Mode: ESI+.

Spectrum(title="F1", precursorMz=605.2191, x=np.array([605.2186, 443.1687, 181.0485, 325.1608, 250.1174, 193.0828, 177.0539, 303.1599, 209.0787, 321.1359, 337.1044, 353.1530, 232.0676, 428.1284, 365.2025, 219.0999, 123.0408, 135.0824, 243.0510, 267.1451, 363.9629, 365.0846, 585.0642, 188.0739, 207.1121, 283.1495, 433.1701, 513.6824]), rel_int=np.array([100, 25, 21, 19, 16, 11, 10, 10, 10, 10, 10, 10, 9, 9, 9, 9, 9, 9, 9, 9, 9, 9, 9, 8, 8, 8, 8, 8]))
Ion formula probably C28H38NaO13+. Confidence 0.55. Eluted at 149 s.
Annotated peaks: m/z 123.0408 C5H8NaO2+ | m/z 177.0539 C10H9O3+ | m/z 181.0485 C9H9O4+ | m/z 193.0828 C9H14NaO3+ | m/z 209.0787 C9H14NaO4+ | m/z 219.0999 C11H16NaO3+ | m/z 243.0510 C10H11O7+ | m/z 267.1451 C11H23O7+ | m/z 283.1495 C22H19+ | m/z 303.1599 C18H23O4+ | m/z 337.1044 C18H18NaO5+ | m/z 353.1530 C25H21O2+ | m/z 428.1284 C17H25NaO11+• | m/z 443.1687 C22H28NaO8+ | m/z 605.2186 C28H38NaO13+ (precursor)
Candidates for C28H38O13 [M+Na]+, with the chance of each: 0.05 COc1cc(C2c3c(cc(OC)c(OC)c3O)CC(CO)C2COC2OC(CO)C(O)C(O)C2O)cc(OC)c1O | 0.04 COc1cc(C2c3cc(OC)c(OC)c(O)c3CC(CO)C2CO)cc(OC)c1OC1OC(CO)C(O)C(O)C1O | 0.04 5,5'-Dimethoxylariciresinol 4-O-glucoside, COc1cc(CC2COC(c3cc(OC)c(OC4OC(CO)C(O)C(O)C4O)c(OC)c3)C2CO)cc(OC)c1O | 0.03 Lyoniresinol 9-glucoside, COc1cc(C2c3c(cc(OC)c(O)c3OC)CC(COC3OC(CO)C(O)C(O)C3O)C2CO)cc(OC)c1O | 0.84 not listed

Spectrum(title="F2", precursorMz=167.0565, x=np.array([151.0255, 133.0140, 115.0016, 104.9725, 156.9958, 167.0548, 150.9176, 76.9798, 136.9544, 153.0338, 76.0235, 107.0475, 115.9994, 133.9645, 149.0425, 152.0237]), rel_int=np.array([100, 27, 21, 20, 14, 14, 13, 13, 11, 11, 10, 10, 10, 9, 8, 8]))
Formula candidates: C6H7N4O2+ 0.66. The first would be C6H6N4O2 as [M+H]+. Eluted at 169 s.

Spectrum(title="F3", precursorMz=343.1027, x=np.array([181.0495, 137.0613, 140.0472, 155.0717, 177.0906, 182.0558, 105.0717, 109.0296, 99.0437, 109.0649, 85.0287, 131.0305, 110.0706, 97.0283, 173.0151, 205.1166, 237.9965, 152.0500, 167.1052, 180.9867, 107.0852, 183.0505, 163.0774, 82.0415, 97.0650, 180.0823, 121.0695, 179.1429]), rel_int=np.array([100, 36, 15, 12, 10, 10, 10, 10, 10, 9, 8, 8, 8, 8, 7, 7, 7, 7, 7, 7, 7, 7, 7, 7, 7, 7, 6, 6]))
Likely formula C15H18O9 ([M+H]+, ion C15H19O9+). This scan alone may not settle the call. Confidence 0.74. Eluted at 174 s.
Annotated peaks: m/z 85.0287 C4H5O2+ | m/z 97.0283 C5H5O2+ | m/z 97.0650 C6H9O+ | m/z 99.0437 C5H7O2+ | m/z 107.0852 C8H11+ | m/z 109.0649 C7H9O+ | m/z 140.0472 C7H8O3+• | m/z 177.0906 C11H13O2+ | m/z 181.0495 C9H9O4+ | m/z 183.0505 C5H11O7+

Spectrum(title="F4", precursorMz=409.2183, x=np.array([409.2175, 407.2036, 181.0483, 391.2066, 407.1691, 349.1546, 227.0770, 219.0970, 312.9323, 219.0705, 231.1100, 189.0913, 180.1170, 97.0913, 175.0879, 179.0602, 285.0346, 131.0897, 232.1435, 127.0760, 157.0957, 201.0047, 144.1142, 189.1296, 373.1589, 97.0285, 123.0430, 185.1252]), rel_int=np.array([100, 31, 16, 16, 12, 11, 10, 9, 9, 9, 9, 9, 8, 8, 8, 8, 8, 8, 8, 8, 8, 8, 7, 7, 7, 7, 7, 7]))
Losses from the precursor: H2O to 391.2066. Low-mass fragments fit 127.0760 C7H11O2+. Eluted at 184 s.

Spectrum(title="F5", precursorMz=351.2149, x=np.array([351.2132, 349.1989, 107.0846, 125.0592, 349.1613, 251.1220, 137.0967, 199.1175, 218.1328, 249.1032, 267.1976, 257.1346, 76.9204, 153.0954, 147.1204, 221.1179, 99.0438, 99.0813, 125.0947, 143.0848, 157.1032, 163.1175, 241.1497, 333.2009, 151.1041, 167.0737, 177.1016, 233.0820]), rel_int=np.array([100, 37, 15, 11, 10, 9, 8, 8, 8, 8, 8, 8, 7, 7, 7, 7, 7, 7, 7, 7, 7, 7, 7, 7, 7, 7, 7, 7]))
Low-mass fragments fit 143.0848 C11H11+, 137.0967 C9H13O+, 99.0813 C6H11O+. Eluted at 210 s.

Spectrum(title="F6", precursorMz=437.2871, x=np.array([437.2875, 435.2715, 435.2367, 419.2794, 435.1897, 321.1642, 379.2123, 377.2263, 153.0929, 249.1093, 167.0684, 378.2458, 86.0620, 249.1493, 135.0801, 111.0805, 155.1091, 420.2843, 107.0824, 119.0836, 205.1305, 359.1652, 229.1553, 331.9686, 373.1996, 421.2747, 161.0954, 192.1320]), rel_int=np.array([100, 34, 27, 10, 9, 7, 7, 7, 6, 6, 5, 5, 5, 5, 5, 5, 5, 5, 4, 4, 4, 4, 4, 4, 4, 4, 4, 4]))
Not annotated. Eluted at 238 s.

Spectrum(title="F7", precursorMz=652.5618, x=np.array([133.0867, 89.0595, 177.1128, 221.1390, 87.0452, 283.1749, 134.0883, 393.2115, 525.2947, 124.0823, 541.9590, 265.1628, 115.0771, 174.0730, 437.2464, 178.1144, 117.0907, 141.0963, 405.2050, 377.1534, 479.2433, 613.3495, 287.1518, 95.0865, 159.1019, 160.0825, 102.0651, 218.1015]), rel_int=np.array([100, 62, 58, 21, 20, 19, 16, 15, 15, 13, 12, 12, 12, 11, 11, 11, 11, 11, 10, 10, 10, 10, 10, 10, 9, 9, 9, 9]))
Low-mass fragments fit 159.1019 C8H15O3+, 133.0867 C6H13O3+, 95.0865 C7H11+, 89.0595 C4H9O2+. Eluted at 268 s.

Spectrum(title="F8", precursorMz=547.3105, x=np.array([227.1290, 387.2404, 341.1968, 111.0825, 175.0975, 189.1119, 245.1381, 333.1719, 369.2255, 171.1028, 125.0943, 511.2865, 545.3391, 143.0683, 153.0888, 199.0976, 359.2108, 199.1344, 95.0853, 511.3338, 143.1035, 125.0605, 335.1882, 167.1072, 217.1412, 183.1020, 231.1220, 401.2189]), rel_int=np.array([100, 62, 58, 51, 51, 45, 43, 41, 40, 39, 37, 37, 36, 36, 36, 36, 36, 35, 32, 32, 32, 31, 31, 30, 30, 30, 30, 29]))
Ion formula probably C27H47O11+. This scan alone may not settle the call. Eluted at 287 s.

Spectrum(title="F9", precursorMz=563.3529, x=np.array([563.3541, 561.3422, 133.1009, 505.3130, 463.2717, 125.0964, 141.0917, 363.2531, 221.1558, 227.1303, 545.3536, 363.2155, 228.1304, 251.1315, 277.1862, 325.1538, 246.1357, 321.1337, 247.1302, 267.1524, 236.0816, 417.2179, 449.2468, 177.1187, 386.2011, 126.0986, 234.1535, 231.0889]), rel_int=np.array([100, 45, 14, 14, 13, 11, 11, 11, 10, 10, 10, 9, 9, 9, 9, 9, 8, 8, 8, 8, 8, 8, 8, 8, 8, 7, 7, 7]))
Low-mass fragments fit 141.0917 C8H13O2+, 133.1009 C10H13+, 125.0964 C8H13O+. Eluted at 289 s.

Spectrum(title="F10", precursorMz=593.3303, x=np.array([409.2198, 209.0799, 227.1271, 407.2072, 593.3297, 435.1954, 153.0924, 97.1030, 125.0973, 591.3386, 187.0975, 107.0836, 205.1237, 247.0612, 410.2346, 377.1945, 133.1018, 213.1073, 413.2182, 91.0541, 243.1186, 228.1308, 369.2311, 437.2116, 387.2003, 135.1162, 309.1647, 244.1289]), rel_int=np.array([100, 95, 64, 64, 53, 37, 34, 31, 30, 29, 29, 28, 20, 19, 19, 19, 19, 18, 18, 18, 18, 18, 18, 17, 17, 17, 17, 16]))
Low-mass fragments fit 135.1162 C10H15+, 133.1018 C10H13+, 91.0541 C7H7+. Eluted at 299 s.

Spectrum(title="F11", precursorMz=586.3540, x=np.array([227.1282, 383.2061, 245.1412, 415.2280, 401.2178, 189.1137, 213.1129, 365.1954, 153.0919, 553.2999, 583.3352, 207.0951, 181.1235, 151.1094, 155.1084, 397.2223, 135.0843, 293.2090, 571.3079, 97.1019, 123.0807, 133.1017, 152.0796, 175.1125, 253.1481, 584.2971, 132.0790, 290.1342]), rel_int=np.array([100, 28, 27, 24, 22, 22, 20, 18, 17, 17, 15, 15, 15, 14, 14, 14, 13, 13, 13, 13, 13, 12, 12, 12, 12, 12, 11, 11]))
Low-mass fragments fit 153.0919 C9H13O2+, 133.1017 C10H13+, 97.1019 C7H13+. Eluted at 306 s.

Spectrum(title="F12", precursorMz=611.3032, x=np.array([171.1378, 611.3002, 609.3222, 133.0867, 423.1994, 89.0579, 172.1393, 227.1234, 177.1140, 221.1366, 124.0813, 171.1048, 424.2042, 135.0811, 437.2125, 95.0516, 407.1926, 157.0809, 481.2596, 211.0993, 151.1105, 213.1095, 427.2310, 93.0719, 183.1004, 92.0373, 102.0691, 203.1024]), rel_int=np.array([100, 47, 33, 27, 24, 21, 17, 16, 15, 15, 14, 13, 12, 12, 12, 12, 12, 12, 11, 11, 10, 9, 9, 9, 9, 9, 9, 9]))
Ion formula probably C29H48NaO12+. Eluted at 317 s.
Annotated peaks: m/z 133.0867 C6H13O3+ | m/z 135.0811 C9H11O+ | m/z 171.1378 C10H19O2+ | m/z 183.1004 C8H16NaO3+ | m/z 213.1095 C9H18NaO4+ | m/z 407.1926 C18H31O10+ | m/z 424.2042 C20H33NaO8+• | m/z 437.2125 C21H34NaO8+ | m/z 481.2596 C20H42NaO11+ | m/z 611.3002 C29H48NaO12+ (precursor)

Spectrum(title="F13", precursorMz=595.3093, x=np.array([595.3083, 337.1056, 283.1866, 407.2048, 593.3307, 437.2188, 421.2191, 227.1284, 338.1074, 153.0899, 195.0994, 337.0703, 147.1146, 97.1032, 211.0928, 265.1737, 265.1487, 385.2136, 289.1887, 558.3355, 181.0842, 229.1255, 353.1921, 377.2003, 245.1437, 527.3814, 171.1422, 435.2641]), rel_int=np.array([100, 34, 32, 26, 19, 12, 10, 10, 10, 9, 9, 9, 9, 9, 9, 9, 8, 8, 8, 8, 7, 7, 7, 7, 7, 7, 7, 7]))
No annotation. Eluted at 321 s.

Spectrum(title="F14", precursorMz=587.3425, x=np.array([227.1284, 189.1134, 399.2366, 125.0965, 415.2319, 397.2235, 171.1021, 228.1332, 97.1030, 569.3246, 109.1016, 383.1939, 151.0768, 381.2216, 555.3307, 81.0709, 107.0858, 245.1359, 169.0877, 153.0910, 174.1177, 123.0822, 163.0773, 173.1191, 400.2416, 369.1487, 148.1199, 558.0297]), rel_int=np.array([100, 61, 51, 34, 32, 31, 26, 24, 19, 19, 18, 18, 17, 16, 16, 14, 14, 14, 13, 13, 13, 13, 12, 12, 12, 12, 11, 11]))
Ion formula probably C30H51O11+. Eluted at 333 s.
Annotated peaks: m/z 81.0709 C6H9+ | m/z 107.0858 C8H11+ | m/z 109.1016 C8H13+ | m/z 125.0965 C8H13O+ | m/z 153.0910 C9H13O2+ | m/z 171.1021 C9H15O3+ | m/z 189.1134 C9H17O4+ | m/z 227.1284 C12H19O4+ | m/z 397.2235 C21H33O7+ | m/z 399.2366 C21H35O7+ | m/z 415.2319 C21H35O8+

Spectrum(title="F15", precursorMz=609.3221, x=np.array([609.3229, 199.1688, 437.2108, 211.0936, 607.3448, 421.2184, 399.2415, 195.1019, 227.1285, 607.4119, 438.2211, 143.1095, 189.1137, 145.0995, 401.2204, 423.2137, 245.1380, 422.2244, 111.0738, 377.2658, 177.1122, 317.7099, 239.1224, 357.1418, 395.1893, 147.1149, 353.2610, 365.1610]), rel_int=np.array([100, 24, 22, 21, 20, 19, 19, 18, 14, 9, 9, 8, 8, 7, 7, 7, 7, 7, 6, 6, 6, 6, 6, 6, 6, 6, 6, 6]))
Likely formula C30H50O11 ([M+Na]+, ion C30H50NaO11+). Another ion of the same compound would help confirm this. Confidence 0.73. Eluted at 334 s.
Annotated peaks: m/z 177.1122 C8H17O4+ | m/z 195.1019 C11H15O3+ | m/z 199.1688 C12H23O2+ | m/z 211.0936 C9H16NaO4+ | m/z 227.1285 C12H19O4+ | m/z 245.1380 C12H21O5+ | m/z 365.1610 C19H25O7+ | m/z 377.2658 C21H38NaO4+ | m/z 421.2184 C21H34NaO7+ | m/z 438.2211 C21H35NaO8+• | m/z 609.3229 C30H50NaO11+ (precursor)

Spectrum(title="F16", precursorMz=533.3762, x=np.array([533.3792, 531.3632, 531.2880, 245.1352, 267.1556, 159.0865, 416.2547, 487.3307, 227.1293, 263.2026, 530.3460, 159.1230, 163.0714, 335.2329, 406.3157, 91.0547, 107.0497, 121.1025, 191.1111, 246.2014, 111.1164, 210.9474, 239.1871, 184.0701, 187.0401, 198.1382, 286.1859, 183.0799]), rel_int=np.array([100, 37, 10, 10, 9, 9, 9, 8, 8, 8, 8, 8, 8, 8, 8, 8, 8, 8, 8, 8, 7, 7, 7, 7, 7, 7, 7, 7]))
Low-mass fragments fit 111.1164 C8H15+, 107.0497 C7H7O+, 91.0547 C7H7+. Eluted at 342 s.

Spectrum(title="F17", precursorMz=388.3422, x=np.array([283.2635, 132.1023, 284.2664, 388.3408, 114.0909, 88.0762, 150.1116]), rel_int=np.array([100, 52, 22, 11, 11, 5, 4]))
Tentatively 2-[bis(2-hydroxyethyl)amino]ethyl hexadecanoate, CCCCCCCCCCCCCCCC(=O)OCCN(CCO)CCO or a related isomer (C22H45NO4, [M+H]+). Class: Fatty Acyls. Confidence 0.70. Eluted at 361 s.
Annotated peaks: m/z 88.0762 C4H10NO+ | m/z 114.0909 C6H12NO+ | m/z 132.1023 C6H14NO2+ | m/z 150.1116 C6H16NO3+ | m/z 283.2635 C18H35O2+ | m/z 388.3408 C22H46NO4+ (precursor)
Candidates for C22H45NO4 [M+H]+, with the chance of each: 0.70 2-[bis(2-hydroxyethyl)amino]ethyl hexadecanoate, CCCCCCCCCCCCCCCC(=O)OCCN(CCO)CCO | 0.30 not listed

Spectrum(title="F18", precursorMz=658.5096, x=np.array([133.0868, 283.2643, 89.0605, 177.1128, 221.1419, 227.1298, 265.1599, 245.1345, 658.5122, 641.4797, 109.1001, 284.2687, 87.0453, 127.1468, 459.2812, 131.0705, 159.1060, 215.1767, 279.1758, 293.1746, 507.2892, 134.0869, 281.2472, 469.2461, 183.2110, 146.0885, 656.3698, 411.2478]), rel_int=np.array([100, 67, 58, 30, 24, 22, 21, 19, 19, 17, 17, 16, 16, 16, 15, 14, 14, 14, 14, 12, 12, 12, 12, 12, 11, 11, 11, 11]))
Ion formula probably C33H72NO11+. Class: Organooxygen compounds. Confidence 0.74. Eluted at 395 s.
Annotated peaks: m/z 89.0605 C4H9O2+ | m/z 131.0705 C6H11O3+ | m/z 133.0868 C6H13O3+ | m/z 177.1128 C8H17O4+ | m/z 183.2110 C13H27+ | m/z 221.1419 C13H19NO2+• | m/z 227.1298 C15H17NO+• | m/z 265.1599 C19H21O+ | m/z 279.1758 C20H23O+ | m/z 281.2472 C18H33O2+ | m/z 283.2643 C18H35O2+ | m/z 293.1746 C17H25O4+ | m/z 459.2812 C20H43O11+ | m/z 641.4797 C33H69O11+ (loss of NH3) | m/z 658.5122 C33H72NO11+ (precursor)

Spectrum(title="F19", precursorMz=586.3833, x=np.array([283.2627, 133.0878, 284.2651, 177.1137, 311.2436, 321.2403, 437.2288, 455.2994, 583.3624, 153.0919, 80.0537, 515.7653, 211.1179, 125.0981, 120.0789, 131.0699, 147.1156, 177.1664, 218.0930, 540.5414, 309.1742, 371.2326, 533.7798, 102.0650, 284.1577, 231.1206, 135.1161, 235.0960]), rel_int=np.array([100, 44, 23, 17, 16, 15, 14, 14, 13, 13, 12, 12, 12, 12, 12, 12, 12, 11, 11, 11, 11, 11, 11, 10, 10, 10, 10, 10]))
Low-mass fragments fit 153.0919 C9H13O2+, 135.1161 C10H15+. Eluted at 398 s.

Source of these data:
Organism or sample type: Homo sapiens
Mass spectrometer: maXis
Method: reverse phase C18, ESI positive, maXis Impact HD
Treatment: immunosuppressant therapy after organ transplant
Clinical group: transplant recipients, chronic illness
Material: face skin swab
Extract: methanol 100%
Time: lab visit
Side: Left
Title: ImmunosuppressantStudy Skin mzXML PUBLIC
